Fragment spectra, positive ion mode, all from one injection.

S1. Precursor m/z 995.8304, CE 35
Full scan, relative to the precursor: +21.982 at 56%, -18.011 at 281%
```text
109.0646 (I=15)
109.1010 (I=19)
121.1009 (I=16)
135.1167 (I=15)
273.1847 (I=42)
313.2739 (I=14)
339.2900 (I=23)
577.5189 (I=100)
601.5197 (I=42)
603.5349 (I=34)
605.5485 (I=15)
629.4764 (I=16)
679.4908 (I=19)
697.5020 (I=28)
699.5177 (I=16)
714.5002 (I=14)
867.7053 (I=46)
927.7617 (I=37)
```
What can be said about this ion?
Fragments with one fitting formula: 135.1167 C10H15+, 109.1010 C8H13+. No formula scored well. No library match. It comes off at 550 s.

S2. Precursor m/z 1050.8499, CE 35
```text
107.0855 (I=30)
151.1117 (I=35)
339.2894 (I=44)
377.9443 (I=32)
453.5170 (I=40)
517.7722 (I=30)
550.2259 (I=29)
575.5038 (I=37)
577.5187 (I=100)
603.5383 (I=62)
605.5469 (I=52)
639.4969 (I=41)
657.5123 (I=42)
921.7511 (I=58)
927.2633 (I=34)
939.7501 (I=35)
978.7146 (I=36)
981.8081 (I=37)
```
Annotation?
Fragments with one fitting formula: 151.1117 C10H15O+, 107.0855 C8H11+. No formula scored well. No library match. It comes off at 577 s.

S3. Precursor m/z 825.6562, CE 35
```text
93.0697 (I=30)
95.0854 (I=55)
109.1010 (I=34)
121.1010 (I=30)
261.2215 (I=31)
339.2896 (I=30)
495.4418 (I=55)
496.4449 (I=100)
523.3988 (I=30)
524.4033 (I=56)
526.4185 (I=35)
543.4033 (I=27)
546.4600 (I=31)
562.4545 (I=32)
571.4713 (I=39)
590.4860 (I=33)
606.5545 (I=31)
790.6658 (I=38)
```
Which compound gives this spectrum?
Ion formula C50H90NaO7+; adduct and structure open. Another ion of the same compound would help confirm this. Estimated probability 0.93. It comes off at 574 s.
Peak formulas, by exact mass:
495.4418: C31H59O4+
339.2896: C21H39O3+
261.2215: C18H29O+
109.1010: C8H13+
95.0854: C7H11+
93.0697: C7H9+

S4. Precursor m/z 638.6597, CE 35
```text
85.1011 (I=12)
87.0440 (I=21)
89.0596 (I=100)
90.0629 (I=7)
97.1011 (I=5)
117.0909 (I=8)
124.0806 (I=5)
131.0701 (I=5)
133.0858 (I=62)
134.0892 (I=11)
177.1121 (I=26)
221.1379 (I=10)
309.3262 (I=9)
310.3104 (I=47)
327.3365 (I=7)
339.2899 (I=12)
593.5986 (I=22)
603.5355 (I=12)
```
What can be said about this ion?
Fragments with one fitting formula: 117.0909 C6H13O2+, 97.1011 C7H13+, 89.0596 C4H9O2+, 87.0440 C4H7O2+, 85.1011 C6H13+. Commonly read as 89.0596 (polyethylene glycol unit), though other structures fit. No formula scored well. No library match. It comes off at 574 s.

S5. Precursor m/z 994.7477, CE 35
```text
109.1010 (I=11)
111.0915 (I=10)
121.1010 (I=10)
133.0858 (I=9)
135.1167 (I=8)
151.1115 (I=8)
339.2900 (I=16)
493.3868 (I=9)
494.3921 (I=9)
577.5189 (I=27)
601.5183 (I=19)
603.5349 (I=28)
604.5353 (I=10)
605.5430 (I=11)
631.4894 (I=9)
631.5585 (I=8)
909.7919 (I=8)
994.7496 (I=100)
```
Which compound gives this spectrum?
Fragments with one fitting formula: 135.1167 C10H15+, 111.0915 C6H11N2+, 109.1010 C8H13+. No formula scored well. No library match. The spectrum may be mixed. It comes off at 561 s.

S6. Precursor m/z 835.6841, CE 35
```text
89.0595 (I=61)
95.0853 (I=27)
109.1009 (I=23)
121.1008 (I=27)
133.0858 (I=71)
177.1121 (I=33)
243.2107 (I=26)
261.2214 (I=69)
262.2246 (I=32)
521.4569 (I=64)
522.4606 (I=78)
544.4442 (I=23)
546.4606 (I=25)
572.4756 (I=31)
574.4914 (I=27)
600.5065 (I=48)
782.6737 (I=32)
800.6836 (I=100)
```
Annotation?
Fragments with one fitting formula: 109.1009 C8H13+, 95.0853 C7H11+, 89.0595 C4H9O2+. Commonly read as 89.0595 (polyethylene glycol unit), though other structures fit. No formula scored well. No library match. It comes off at 576 s.

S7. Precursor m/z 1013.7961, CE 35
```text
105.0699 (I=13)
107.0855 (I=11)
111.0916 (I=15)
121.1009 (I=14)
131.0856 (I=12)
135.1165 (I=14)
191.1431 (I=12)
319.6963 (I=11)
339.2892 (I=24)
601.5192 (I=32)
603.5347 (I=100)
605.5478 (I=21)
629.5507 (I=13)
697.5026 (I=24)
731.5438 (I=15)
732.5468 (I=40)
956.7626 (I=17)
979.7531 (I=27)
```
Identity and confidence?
Fragments with one fitting formula: 135.1165 C10H15+, 131.0856 C10H11+, 111.0916 C6H11N2+, 107.0855 C8H11+, 105.0699 C8H9+. No formula scored well. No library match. It comes off at 577 s.

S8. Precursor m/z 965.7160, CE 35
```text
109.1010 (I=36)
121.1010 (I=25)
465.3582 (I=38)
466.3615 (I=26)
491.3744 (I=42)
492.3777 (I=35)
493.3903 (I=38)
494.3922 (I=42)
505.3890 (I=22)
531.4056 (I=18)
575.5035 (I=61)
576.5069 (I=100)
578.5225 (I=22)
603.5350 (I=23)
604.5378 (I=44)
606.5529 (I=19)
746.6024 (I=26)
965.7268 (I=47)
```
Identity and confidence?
Fragments with one fitting formula: 109.1010 C8H13+. No formula scored well. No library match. The spectrum may be mixed. It comes off at 585 s.

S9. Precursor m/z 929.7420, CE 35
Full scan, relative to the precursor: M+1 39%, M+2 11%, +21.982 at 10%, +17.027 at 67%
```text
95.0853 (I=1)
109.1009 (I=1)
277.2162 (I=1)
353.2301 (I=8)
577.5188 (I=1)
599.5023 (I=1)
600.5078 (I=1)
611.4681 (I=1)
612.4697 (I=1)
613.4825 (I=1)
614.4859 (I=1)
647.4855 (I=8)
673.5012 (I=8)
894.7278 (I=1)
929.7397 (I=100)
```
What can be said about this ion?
Ion formula probably C55H102NaO9+. It comes off at 549 s.
Peak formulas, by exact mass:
929.7397: C55H102NaO9+ precursor
673.5012: C39H70NaO7+
613.4825: C37H66NaO5+
612.4697: C37H65NaO5+•
277.2162: C18H29O2+
109.1009: C8H13+
95.0853: C7H11+

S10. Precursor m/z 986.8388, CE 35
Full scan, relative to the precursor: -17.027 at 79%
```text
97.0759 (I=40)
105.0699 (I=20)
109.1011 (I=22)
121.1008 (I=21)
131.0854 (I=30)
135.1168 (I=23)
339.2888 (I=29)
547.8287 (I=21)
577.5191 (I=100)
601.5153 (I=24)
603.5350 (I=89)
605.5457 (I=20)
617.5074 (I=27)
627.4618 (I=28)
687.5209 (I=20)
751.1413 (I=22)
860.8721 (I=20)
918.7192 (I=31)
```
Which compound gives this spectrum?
Fragments with one fitting formula: 135.1168 C10H15+, 131.0854 C10H11+, 109.1011 C8H13+, 105.0699 C8H9+, 97.0759 C5H9N2+. No formula scored well. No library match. It comes off at 593 s.

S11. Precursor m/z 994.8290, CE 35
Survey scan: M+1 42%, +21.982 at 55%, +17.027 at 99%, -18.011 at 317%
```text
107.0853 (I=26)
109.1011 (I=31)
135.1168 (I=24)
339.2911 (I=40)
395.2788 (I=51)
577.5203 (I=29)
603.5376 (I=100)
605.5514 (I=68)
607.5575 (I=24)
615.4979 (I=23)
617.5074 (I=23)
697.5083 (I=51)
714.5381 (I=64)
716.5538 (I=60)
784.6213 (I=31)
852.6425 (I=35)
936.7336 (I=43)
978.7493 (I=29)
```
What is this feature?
Fragments with one fitting formula: 135.1168 C10H15+, 109.1011 C8H13+, 107.0853 C8H11+. No formula scored well. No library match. It comes off at 587 s.

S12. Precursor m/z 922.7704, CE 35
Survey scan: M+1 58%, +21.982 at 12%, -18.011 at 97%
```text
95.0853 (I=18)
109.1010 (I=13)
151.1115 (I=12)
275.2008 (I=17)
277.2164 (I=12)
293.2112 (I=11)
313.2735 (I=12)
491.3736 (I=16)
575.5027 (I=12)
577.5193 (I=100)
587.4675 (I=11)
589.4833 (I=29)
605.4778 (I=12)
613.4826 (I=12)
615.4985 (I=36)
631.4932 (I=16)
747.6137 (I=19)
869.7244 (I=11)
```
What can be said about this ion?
Ion C55H104NO9+, likely [M+NH4]+ of C55H100O9; structure open. Class: Glycerolipids. Estimated probability 0.82. It comes off at 587 s.
Peak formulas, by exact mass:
869.7244: C55H97O7+
747.6137: C46H83O7+
605.4778: C37H65O6+
589.4833: C37H65O5+
577.5193: C37H69O4+
575.5027: C37H67O4+
491.3736: C30H51O5+
313.2735: C19H37O3+
293.2112: C18H29O3+
277.2164: C18H29O2+
275.2008: C18H27O2+
151.1115: C10H15O+
109.1010: C8H13+
95.0853: C7H11+

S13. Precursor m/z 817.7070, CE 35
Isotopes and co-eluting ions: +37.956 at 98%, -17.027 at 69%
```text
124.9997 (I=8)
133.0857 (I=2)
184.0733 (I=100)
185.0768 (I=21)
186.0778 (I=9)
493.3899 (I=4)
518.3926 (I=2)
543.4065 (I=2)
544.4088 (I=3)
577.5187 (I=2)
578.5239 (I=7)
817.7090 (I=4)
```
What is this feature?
Likely the lipid SM 42:1;O2 (C47H95N2O6P, [M+H]+). What was isolated is the M+2 isotope of that ion. Estimated probability 0.86. It comes off at 576 s.

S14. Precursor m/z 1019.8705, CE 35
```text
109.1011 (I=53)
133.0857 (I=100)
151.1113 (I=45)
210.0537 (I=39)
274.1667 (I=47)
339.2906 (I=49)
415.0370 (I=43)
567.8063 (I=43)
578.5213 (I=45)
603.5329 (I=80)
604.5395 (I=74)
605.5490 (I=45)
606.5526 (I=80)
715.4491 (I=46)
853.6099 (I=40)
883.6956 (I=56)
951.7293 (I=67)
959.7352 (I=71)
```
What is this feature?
Fragments with one fitting formula: 109.1011 C8H13+. No formula scored well. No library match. It comes off at 591 s.

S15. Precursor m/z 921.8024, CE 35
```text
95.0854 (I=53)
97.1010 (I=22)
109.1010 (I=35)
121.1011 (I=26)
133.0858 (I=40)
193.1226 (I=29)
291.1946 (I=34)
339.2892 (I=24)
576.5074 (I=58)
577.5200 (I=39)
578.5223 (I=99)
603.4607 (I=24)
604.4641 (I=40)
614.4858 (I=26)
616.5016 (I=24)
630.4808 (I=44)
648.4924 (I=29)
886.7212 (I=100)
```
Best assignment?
Fragments with one fitting formula: 109.1010 C8H13+, 97.1010 C7H13+, 95.0854 C7H11+. No formula scored well. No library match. It comes off at 583 s.

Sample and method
Sample origin: Homo sapiens
MS platform: Obitrap ID-X Tribrid
Sample: clinical group: deceased body donor; method: reversed-phase C18, positive ESI, lipidomics; decomposition stage: Fresh; time: 2-10 days (fresh, pre-placement); material: tibial bone
Project: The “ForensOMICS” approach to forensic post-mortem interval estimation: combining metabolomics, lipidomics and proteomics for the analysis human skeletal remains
